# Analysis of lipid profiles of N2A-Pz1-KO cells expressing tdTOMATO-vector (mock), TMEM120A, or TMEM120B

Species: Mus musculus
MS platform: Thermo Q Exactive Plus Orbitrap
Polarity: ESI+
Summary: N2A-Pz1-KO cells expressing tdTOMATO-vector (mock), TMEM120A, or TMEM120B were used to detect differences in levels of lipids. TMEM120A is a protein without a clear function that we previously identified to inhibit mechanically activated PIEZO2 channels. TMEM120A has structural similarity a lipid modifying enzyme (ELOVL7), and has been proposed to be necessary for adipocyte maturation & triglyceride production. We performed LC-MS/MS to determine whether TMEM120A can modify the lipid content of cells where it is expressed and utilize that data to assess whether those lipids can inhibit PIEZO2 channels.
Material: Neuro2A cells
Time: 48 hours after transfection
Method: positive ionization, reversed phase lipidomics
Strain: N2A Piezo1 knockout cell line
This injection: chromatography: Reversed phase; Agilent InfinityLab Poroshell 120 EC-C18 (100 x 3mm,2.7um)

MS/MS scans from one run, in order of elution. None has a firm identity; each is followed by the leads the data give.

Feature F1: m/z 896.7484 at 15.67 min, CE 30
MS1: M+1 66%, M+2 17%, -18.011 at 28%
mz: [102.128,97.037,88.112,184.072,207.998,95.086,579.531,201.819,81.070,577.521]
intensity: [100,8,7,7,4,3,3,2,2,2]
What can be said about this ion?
By mass alone: 102.128 C6H16N+, 88.112 C5H14N+.

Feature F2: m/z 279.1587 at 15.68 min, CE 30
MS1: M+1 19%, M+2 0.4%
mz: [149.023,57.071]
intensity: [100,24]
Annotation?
Ion C16H23O4+, likely [M+H]+ of C16H22O4; structure open. Likely class: Benzene and substituted derivatives.
Peaks: 57.071 C4H9+; 149.023 C8H5O3+
Ranked candidates for C16H22O4 [M+H]+: Dibutyl phthalate, CCCCOC(=O)c1ccccc1C(=O)OCCCC 0.30; Diisobutyl phthalate, CC(C)COC(=O)c1ccccc1C(=O)OCC(C)C 0.11; other 0.59

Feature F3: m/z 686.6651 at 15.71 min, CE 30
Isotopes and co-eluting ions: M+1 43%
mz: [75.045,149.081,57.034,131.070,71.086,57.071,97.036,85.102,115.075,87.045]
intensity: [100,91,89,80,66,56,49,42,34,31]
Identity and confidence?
By mass alone: 131.070 C6H11O3+, 115.075 C6H11O2+, 87.045 C4H7O2+, 85.102 C6H13+, 75.045 C3H7O2+, 71.086 C5H11+.

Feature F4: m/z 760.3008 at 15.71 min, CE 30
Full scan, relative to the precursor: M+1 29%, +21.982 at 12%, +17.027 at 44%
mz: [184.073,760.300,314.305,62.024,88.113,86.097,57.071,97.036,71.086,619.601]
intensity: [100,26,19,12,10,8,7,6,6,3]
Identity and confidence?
By mass alone: 88.113 C5H14N+, 86.097 C5H12N+.

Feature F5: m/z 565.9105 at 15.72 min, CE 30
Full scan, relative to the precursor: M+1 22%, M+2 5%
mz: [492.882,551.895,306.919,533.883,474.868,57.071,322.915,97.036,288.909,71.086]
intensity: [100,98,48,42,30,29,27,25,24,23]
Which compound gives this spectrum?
Likely inorganic or metal-containing ion.

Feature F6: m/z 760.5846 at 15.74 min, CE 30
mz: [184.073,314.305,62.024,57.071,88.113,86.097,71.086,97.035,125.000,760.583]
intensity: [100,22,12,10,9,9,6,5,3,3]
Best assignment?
Probably PC 34:1, C42H82NO8P, as [M+H]+. The spectrum may be mixed.
Peaks: 57.071 C4H9+; 62.024 CH4NO2+; 71.086 C5H11+; 86.097 C5H12N+; 88.113 C5H14N+; 184.073 C5H15NO4P+; 760.583 C42H83NO8P+ (precursor)

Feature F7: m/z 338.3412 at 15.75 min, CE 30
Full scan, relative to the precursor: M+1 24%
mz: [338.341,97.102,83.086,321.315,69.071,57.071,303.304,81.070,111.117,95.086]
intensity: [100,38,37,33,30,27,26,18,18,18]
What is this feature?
Ion C22H44NO+, likely [M+H]+ of C22H43NO; structure open. Likely class: Fatty Acyls.
Peaks: 57.071 C4H9+; 69.071 C5H9+; 81.070 C6H9+; 83.086 C6H11+; 95.086 C7H11+; 97.102 C7H13+; 111.117 C8H15+; 321.315 C22H41O+ (NH3 lost); 338.341 C22H44NO+ (precursor)

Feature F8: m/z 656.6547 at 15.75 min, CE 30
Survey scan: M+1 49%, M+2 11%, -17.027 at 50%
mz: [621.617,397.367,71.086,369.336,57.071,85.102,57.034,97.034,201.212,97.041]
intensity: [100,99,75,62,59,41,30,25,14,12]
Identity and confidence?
Composition C41H86NO4+; not identified further.

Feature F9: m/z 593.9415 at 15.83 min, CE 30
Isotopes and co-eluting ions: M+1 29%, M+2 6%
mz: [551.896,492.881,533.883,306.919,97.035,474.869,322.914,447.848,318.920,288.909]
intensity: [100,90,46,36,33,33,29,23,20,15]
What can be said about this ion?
Likely inorganic or metal-containing ion.

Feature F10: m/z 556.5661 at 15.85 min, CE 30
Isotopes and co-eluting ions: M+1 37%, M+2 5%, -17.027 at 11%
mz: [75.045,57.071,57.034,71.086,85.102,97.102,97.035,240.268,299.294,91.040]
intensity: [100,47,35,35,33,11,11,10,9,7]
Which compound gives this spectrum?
By mass alone: 97.102 C7H13+, 91.040 C3H7O3+, 85.102 C6H13+, 75.045 C3H7O2+, 71.086 C5H11+.

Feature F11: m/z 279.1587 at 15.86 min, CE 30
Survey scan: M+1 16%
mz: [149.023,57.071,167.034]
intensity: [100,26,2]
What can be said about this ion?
Ion C16H23O4+, likely [M+H]+ of C16H22O4; structure open. Likely class: Benzene and substituted derivatives.
Peaks: 57.071 C4H9+; 149.023 C8H5O3+
Ranked candidates for C16H22O4 [M+H]+: Dibutyl phthalate, CCCCOC(=O)c1ccccc1C(=O)OCCCC 0.30; Diisobutyl phthalate, CC(C)COC(=O)c1ccccc1C(=O)OCC(C)C 0.11; other 0.59

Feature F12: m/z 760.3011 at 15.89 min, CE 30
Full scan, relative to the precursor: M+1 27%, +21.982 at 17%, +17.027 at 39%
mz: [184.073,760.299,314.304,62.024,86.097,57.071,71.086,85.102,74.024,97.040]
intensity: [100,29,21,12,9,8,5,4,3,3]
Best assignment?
By mass alone: 86.097 C5H12N+, 71.086 C5H11+.

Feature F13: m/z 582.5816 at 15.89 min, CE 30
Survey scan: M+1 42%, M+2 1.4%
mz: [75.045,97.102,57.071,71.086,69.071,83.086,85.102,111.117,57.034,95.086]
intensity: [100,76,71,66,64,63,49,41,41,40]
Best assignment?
Tentative composition C37H76NO3+.
Peaks: 57.034 C3H5O+; 57.071 C4H9+; 69.071 C5H9+; 71.086 C5H11+; 75.045 C3H7O2+; 83.086 C6H11+; 85.102 C6H13+; 95.086 C7H11+; 97.102 C7H13+; 111.117 C8H15+

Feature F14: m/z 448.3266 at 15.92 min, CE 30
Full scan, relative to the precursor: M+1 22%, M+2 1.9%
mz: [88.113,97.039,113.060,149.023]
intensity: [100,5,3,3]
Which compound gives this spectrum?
Tentative formulas, best first: C23H46NO7+ 0.77. By mass alone: 88.113 C5H14N+.

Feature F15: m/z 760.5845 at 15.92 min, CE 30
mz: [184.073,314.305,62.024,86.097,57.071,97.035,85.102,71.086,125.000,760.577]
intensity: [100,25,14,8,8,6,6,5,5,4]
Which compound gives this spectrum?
Ion C42H83NO8P+, likely [M+H]+ of C42H82NO8P; structure open. The spectrum may be mixed.
Peaks: 57.071 C4H9+; 62.024 CH4NO2+; 71.086 C5H11+; 85.102 C6H13+; 86.097 C5H12N+; 125.000 C2H6O4P+; 184.073 C5H15NO4P+

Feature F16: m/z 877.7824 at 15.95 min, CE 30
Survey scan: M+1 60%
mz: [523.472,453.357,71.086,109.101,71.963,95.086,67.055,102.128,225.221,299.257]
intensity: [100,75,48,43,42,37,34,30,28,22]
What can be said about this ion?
By mass alone: 109.101 C8H13+, 102.128 C6H16N+, 95.086 C7H11+.

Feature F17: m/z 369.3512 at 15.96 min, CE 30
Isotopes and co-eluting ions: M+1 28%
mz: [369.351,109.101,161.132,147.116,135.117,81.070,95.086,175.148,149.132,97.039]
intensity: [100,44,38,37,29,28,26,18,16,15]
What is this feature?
[M+H-2H2O]+ of C27H48O2; a weak lead is 5-beta-cholestan-3-beta,6-beta-diol, CC(C)CCCC(C)C1CCC2C3CC(O)C4CC(O)CCC4(C)C3CCC12C or something close to it. Likely class: Steroids and steroid derivatives.
Peaks: 81.070 C6H9+; 95.086 C7H11+; 109.101 C8H13+; 135.117 C10H15+; 147.116 C11H15+; 149.132 C11H17+; 161.132 C12H17+; 175.148 C13H19+; 369.351 C27H45+ (precursor)
Ranked candidates: Cholesterol, CC(C)CCCC(C)C1CCC2C3CC=C4CC(O)CCC4(C)C3CCC12C as [M+H-H2O]+ 0.30; 5-beta-cholestan-3-beta,6-beta-diol, CC(C)CCCC(C)C1CCC2C3CC(O)C4CC(O)CCC4(C)C3CCC12C as [M+H-2H2O]+ 0.05; other 0.65

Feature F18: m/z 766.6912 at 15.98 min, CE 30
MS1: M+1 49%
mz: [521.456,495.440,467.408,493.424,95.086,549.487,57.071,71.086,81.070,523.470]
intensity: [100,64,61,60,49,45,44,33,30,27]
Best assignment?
Composition C47H92NO6+; not identified further.

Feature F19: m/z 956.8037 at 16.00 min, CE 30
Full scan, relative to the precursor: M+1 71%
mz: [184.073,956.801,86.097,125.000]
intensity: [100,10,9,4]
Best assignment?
Tentatively the lipid PC 48:1 (C56H110NO8P, [M+H]+).
Peaks: 86.097 C5H12N+; 125.000 C2H6O4P+; 184.073 C5H15NO4P+; 956.801 C56H111NO8P+ (precursor)

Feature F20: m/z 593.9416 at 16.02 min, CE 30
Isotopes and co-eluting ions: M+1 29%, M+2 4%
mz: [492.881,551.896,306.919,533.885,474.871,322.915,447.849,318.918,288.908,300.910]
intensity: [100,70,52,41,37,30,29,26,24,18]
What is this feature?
Likely inorganic or metal-containing ion.

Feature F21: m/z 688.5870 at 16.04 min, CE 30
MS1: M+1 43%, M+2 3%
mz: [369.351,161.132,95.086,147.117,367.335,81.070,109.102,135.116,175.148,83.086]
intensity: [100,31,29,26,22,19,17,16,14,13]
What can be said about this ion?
Ion C43H78NO5+, likely [M+NH4]+ of C43H74O5; structure open.
Peaks: 81.070 C6H9+; 83.086 C6H11+; 95.086 C7H11+; 109.102 C8H13+; 135.116 C10H15+; 147.117 C11H15+; 161.132 C12H17+; 175.148 C13H19+

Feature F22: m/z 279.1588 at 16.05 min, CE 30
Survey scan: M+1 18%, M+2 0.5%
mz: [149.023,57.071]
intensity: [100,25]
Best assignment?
Ion C16H23O4+, likely [M+H]+ of C16H22O4; structure open. Likely class: Benzene and substituted derivatives.
Peaks: 57.071 C4H9+; 149.023 C8H5O3+
Ranked candidates for C16H22O4 [M+H]+: Dibutyl phthalate, CCCCOC(=O)c1ccccc1C(=O)OCCCC 0.30; Diisobutyl phthalate, CC(C)COC(=O)c1ccccc1C(=O)OCC(C)C 0.11; other 0.59

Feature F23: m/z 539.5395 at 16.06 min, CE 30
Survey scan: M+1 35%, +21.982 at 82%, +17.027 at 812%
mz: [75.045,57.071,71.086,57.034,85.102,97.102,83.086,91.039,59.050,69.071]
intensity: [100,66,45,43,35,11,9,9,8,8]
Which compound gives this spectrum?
By mass alone: 97.102 C7H13+, 91.039 C3H7O3+, 85.102 C6H13+, 83.086 C6H11+, 75.045 C3H7O2+, 69.071 C5H9+.

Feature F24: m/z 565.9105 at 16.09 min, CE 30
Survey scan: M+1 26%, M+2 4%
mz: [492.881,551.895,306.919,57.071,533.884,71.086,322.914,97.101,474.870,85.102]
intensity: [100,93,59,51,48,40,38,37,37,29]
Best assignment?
Likely inorganic or metal-containing ion. This scan alone may not settle the call.

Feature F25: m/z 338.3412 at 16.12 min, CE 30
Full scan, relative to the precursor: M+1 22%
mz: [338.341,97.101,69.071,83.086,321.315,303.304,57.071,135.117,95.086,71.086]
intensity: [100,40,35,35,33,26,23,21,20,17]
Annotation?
Ion C22H44NO+, likely [M+H]+ of C22H43NO; structure open. Likely class: Fatty Acyls.
Peaks: 57.071 C4H9+; 69.071 C5H9+; 71.086 C5H11+; 83.086 C6H11+; 95.086 C7H11+; 97.101 C7H13+; 135.117 C10H15+; 338.341 C22H44NO+ (precursor)

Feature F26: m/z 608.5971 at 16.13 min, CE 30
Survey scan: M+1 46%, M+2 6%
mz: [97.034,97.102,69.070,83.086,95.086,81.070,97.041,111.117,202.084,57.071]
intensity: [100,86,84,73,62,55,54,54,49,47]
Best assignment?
Tentative composition C39H78NO3+.
Peaks: 57.071 C4H9+; 69.070 C5H9+; 81.070 C6H9+; 83.086 C6H11+; 95.086 C7H11+; 97.102 C7H13+; 111.117 C8H15+
Ranked candidates for C39H74O3 [M+NH4]+: icos-9-enyl octadec-9-enyl carbonate, CCCCCCCCC=CCCCCCCCCOC(=O)OCCCCCCCCC=CCCCCCCCCCC 0.12; CCCCCCCCC=CCCCCCCCCOCC1COC(CCCCCCCC=CCCCCCCCC)O1 (in silico) 0.04; other 0.84

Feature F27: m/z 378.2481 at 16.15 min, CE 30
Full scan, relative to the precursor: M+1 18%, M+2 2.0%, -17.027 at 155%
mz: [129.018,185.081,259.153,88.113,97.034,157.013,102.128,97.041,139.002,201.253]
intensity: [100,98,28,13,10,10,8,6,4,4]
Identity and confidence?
Likely Tributyl citrate, CCCCOC(=O)CC(O)(CC(=O)OCCCC)C(=O)OCCCC or a close isomer (C18H32O7, [M+NH4]+). Likely class: Carboxylic acids and derivatives.
Peaks: 129.018 C5H5O4+; 157.013 C6H5O5+; 185.081 C9H13O4+
Ranked candidates for C18H32O7 [M+NH4]+: Tributyl citrate, CCCCOC(=O)CC(O)(CC(=O)OCCCC)C(=O)OCCCC 0.39; tris(2-methylpropyl) 2-hydroxypropane-1,2,3-tricarboxylate, CC(C)COC(=O)CC(O)(CC(=O)OCC(C)C)C(=O)OCC(C)C 0.04; other 0.57

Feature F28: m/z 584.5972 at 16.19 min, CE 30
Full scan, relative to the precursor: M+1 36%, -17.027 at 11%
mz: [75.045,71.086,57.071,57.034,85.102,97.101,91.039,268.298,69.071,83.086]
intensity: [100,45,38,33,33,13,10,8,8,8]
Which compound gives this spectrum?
Tentative composition C37H78NO3+.
Peaks: 57.034 C3H5O+; 57.071 C4H9+; 69.071 C5H9+; 71.086 C5H11+; 75.045 C3H7O2+; 83.086 C6H11+; 85.102 C6H13+; 91.039 C3H7O3+; 97.101 C7H13+

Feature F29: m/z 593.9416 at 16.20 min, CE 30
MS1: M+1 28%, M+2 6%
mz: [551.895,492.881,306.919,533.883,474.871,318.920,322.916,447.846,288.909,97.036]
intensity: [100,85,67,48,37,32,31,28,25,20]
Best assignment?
Likely inorganic or metal-containing ion.

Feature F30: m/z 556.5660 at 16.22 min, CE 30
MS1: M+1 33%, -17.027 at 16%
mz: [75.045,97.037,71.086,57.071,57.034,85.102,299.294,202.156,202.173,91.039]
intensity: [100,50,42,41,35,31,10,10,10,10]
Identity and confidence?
By mass alone: 91.039 C3H7O3+, 85.102 C6H13+, 75.045 C3H7O2+.

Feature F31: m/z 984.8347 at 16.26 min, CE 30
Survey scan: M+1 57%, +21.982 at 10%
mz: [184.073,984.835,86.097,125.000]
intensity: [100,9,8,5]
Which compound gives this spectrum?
Tentatively the lipid PC 50:1 (C58H114NO8P, [M+H]+).
Peaks: 86.097 C5H12N+; 125.000 C2H6O4P+; 184.073 C5H15NO4P+; 984.835 C58H115NO8P+ (precursor)

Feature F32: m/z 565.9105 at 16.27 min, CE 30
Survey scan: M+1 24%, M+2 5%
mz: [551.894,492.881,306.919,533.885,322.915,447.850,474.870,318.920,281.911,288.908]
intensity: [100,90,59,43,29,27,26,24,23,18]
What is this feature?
Likely inorganic or metal-containing ion.

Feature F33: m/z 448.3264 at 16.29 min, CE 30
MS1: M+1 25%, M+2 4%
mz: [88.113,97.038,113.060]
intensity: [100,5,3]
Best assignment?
Tentative formulas, best first: C23H46NO7+ 0.79. By mass alone: 88.113 C5H14N+.

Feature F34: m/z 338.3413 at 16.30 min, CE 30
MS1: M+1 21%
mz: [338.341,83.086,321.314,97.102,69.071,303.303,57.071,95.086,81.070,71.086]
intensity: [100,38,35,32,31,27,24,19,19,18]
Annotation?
Ion C22H44NO+, likely [M+H]+ of C22H43NO; structure open.
Peaks: 57.071 C4H9+; 69.071 C5H9+; 71.086 C5H11+; 81.070 C6H9+; 83.086 C6H11+; 95.086 C7H11+; 97.102 C7H13+; 338.341 C22H44NO+ (precursor)
